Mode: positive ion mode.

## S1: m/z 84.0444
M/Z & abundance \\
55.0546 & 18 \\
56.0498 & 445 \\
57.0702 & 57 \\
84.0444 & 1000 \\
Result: Losses from the precursor: CO to 56.0498. Likely formula C4H5NO ([M+H]+, ion C4H6NO+). Retention time: 9 s.

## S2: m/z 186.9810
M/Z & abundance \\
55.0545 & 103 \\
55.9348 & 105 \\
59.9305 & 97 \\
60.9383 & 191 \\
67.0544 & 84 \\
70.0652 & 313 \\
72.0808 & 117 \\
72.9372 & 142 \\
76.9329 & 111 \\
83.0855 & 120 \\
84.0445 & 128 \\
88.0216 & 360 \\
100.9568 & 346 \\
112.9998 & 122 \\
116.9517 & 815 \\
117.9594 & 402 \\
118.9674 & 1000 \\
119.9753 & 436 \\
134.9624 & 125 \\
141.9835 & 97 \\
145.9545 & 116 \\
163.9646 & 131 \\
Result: Reads as inorganic or metal-containing ion. Retention time: 8 s.

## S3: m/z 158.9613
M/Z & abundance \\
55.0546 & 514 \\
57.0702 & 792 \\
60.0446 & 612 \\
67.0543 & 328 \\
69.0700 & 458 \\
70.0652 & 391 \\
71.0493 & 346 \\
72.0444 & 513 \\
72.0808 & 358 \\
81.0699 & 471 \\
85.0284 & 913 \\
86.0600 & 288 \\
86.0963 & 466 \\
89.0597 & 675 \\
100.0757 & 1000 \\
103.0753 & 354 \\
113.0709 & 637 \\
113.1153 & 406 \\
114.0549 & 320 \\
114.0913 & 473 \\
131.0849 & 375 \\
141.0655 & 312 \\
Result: Likely iron adduct ion: FeC3H5NO3+. This scan alone may not settle the call. Retention time: 9 s.

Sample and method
Organism: Mus musculus
Mass spectrometer: Q Exactive
This injection: treatment: uninfected control; method: C8 reverse phase, positive mode, Q Exactive ddMS2; material: small intestine contents; time: 12 days post infection
Study: Mice GIMap Small-Intestine Positive
